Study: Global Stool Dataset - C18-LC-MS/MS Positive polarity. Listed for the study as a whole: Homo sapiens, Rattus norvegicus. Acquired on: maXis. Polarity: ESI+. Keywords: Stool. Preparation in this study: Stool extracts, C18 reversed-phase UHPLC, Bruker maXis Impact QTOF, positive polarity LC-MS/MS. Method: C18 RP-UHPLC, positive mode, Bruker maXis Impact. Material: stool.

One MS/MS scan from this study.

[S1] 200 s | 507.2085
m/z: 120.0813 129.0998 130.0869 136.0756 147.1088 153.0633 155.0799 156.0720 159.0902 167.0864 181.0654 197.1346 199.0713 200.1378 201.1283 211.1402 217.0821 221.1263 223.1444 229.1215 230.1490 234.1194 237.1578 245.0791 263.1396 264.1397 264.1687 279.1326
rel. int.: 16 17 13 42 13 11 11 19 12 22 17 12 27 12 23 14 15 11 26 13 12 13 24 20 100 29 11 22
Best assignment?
By mass alone: 130.0869 C6H12NO2+, 120.0813 C8H10N+.
